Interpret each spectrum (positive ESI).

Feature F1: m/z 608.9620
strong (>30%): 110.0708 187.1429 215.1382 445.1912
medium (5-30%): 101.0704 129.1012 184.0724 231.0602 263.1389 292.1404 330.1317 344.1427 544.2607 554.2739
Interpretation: Fragments with one fitting formula: 101.0704 C4H9N2O+. No confident formula. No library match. Retention time: 4.2 min.

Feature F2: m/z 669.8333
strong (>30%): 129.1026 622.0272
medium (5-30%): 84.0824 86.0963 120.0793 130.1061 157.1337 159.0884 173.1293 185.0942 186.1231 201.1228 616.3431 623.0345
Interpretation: Fragments with one fitting formula: 86.0963 C5H12N+. No confident formula. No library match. Retention time: 4.5 min.

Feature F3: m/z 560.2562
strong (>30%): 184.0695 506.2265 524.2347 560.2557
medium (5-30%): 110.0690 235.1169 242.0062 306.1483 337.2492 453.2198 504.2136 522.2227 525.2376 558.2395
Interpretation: Neutral losses: 2 H2O to 524.2347, 3 H2O to 506.2265. No confident formula. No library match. Retention time: 5.0 min.

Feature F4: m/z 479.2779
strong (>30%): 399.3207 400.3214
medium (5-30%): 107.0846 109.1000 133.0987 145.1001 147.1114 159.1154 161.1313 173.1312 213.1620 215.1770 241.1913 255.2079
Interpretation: Neutral losses: SO3 to 399.3207. Likely formula C27H46O7S ([M+H-2H2O]+, ion C27H43O5S+). Likely class: Steroids and steroid derivatives. Retention time: 5.4 min.

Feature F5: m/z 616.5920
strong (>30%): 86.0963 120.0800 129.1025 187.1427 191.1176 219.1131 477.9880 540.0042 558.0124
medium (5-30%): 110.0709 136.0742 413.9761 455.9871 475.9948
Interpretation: Fragments with one fitting formula: 86.0963 C5H12N+. No confident formula. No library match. Retention time: 4.2 min.

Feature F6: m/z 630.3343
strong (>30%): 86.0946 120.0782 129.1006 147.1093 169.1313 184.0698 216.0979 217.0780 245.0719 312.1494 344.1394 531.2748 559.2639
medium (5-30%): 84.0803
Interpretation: Fragments with one fitting formula: 86.0946 C5H12N+, 84.0803 C5H10N+. No confident formula. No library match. Retention time: 5.2 min.

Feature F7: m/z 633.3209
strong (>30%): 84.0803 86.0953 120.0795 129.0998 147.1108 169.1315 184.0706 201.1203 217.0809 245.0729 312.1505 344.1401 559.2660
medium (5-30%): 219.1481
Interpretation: Fragments with one fitting formula: 86.0953 C5H12N+, 84.0803 C5H10N+. No confident formula. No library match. Retention time: 5.2 min.

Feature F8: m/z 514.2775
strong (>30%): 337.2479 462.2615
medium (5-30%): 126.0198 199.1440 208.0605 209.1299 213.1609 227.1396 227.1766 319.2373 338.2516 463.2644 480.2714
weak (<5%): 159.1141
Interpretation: Fragment formulas: 337.2479 C24H33O+, 126.0198 C2H8NO3S+. Composition C26H44NO7S+; not identified further. Retention time: 4.8 min.

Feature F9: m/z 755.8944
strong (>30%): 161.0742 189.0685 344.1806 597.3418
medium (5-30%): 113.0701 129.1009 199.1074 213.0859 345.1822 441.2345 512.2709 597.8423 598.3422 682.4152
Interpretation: No confident formula. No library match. Retention time: 4.2 min.

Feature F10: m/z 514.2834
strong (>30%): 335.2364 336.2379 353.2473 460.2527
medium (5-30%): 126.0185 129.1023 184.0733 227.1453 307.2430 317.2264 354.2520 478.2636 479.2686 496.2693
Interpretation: Neutral losses: H2O to 496.2693, 2 H2O to 478.2636, 3 H2O to 460.2527. Tentatively 7-oxo-taurodeoxycholate, CC(CCC(=O)NCCS(=O)(=O)O)C1CCC2C3C(=O)CC4CC(O)CCC4(C)C3CC(O)C12C or a related isomer (C26H43NO7S, [M+H]+). Likely class: Steroids and steroid derivatives. Retention time: 4.6 min.
Ranked candidates for C26H43NO7S [M+H]+: 7-oxo-taurodeoxycholate, CC(CCC(=O)NCCS(=O)(=O)O)C1CCC2C3C(=O)CC4CC(O)CCC4(C)C3CC(O)C12C: 0.24; CC(CCC(=O)NCCS(=O)(=O)O)C1CCC23C4C(CC(O)C12C)C1(C)CCC(O)CC1CC43O: 0.07; CC(CCC(=O)NCCS(=O)(=O)O)C1CCC2C3C(=O)C(O)C4CC(O)CCC4(C)C3CCC12C (in silico): 0.03; other: 0.66

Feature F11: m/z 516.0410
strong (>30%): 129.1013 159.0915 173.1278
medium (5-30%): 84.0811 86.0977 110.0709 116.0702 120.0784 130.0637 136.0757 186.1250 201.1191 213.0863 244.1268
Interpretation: Fragments with one fitting formula: 116.0702 C5H10NO2+, 86.0977 C5H12N+, 84.0811 C5H10N+. No confident formula. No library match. Retention time: 4.2 min.

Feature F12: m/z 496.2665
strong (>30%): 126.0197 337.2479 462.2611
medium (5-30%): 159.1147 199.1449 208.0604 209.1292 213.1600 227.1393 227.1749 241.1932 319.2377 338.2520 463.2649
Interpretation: Tentative composition C26H42NO6S+. Retention time: 4.8 min.

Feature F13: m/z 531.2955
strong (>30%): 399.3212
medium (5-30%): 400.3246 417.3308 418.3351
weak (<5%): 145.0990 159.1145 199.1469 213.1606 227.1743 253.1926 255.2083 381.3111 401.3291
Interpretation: Composition C27H47O8S+; not identified further. Much of the strong signal is not assigned to this ion. Retention time: 5.4 min.

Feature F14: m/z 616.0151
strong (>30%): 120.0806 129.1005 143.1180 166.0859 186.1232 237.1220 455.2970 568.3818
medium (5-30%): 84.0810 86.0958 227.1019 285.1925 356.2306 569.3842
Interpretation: Fragments with one fitting formula: 86.0958 C5H12N+, 84.0810 C5H10N+. No confident formula. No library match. Retention time: 4.3 min.

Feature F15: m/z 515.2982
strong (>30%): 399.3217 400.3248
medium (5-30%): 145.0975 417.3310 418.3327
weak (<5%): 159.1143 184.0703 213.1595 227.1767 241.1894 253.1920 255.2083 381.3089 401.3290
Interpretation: Assigned ions: 417.3310 C27H45O3+, 399.3217 C24H47O2S+, 255.2083 C19H27+. Likely 5b-Cyprinol sulfate, CC(CCCC(CO)COS(=O)(=O)O)C1CCC2C3C(O)CC4CC(O)CCC4(C)C3CC(O)C12C or a close isomer (C27H48O8S, [M+H-H2O]+). Likely class: Steroids and steroid derivatives. Retention time: 5.4 min.
Ranked candidates for C27H48O8S [M+H-H2O]+: 5b-Cyprinol sulfate, CC(CCCC(CO)COS(=O)(=O)O)C1CCC2C3C(O)CC4CC(O)CCC4(C)C3CC(O)C12C: 0.16; CC(CCCC(CO)CO)C1CCC2C3C(O)CC4CC(OS(=O)(=O)O)CCC4(C)C3CC(O)C12C: 0.04; other: 0.80

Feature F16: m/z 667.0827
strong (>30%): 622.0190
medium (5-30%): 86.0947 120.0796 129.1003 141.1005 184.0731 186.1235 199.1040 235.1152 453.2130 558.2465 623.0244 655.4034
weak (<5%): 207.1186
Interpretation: Neutral losses: C2H7N to 622.0190. Fragments with one fitting formula: 86.0947 C5H12N+. No confident formula. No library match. Retention time: 4.8 min.

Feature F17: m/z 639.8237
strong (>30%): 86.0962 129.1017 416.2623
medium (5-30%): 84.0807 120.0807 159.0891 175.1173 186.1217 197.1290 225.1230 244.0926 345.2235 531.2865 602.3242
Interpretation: Fragments with one fitting formula: 86.0962 C5H12N+, 84.0807 C5H10N+. No confident formula. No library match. Retention time: 4.3 min.

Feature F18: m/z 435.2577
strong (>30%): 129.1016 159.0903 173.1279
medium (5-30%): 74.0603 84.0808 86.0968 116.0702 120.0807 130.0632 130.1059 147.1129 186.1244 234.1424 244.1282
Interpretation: Fragments with one fitting formula: 116.0702 C5H10NO2+, 86.0968 C5H12N+, 84.0808 C5H10N+, 74.0603 C3H8NO+. No confident formula. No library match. Retention time: 4.1 min.

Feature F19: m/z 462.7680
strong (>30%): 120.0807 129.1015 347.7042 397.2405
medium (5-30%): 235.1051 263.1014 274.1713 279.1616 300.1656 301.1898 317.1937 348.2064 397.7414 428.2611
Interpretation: No confident formula. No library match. Retention time: 4.2 min.

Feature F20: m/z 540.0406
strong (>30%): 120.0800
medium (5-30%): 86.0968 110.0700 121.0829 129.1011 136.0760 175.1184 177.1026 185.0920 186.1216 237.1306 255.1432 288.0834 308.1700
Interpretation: Fragments with one fitting formula: 86.0968 C5H12N+. No confident formula. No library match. Retention time: 4.1 min.

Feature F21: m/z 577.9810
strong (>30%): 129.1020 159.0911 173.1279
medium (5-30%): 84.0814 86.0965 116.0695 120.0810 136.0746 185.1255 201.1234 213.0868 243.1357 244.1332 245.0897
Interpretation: Fragments with one fitting formula: 116.0695 C5H10NO2+, 86.0965 C5H12N+, 84.0814 C5H10N+. No confident formula. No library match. Retention time: 4.1 min.

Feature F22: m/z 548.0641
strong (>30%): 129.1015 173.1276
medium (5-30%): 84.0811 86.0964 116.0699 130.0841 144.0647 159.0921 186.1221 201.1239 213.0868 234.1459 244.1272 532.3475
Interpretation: Fragments with one fitting formula: 116.0699 C5H10NO2+, 86.0964 C5H12N+, 84.0811 C5H10N+. Formula candidates: C15H24N3O15P2+ (89% of fragment height). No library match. Retention time: 4.1 min.

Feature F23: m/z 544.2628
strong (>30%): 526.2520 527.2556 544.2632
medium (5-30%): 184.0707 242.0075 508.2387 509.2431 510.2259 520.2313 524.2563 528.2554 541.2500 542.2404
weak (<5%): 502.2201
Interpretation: Neutral losses: H2O to 526.2520, 2 H2O to 508.2387. Formula candidates: C28H38N3O8+ (78% of fragment height). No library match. Retention time: 5.3 min.

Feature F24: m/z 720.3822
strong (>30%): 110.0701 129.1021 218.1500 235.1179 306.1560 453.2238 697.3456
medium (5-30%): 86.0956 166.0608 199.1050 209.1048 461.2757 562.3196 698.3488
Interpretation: Fragments with one fitting formula: 86.0956 C5H12N+. No confident formula. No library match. Retention time: 4.6 min.

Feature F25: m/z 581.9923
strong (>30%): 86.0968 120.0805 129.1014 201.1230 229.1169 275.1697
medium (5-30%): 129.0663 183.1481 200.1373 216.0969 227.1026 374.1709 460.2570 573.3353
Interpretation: Fragments with one fitting formula: 86.0968 C5H12N+. No confident formula. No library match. Retention time: 4.2 min.

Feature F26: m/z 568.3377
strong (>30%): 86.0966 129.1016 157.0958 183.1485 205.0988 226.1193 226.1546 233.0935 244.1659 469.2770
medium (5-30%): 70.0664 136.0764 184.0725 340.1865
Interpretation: Fragments with one fitting formula: 86.0966 C5H12N+, 70.0664 C4H8N+. No confident formula. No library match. Retention time: 4.3 min.

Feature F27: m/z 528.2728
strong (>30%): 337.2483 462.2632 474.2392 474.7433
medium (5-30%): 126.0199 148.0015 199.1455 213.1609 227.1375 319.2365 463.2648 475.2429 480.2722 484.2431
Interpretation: Neutral losses: CH4S to 480.2722, 3 H2O to 474.2392. No confident formula. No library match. Retention time: 4.9 min.

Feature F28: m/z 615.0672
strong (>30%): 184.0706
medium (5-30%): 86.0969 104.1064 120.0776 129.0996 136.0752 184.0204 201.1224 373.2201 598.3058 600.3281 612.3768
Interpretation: Fragments with one fitting formula: 104.1064 C5H14NO+, 86.0969 C5H12N+. No confident formula. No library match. Retention time: 5.1 min.

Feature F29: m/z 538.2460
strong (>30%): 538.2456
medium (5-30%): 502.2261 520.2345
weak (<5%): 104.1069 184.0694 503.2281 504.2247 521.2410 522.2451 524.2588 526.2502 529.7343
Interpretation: Neutral losses: H2O to 520.2345, 2 H2O to 502.2261. Fragments with one fitting formula: 104.1069 C5H14NO+. No confident formula. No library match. Retention time: 5.3 min.

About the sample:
Source given for the study: food metagenome
MS platform: maXis
Setting: solid material, frozen
Method: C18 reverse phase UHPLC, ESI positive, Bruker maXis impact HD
Extract: ethanol-water (19:1)
Material: Mackerel_raw
Title: GFOP - Food - Beverage - Data set 1
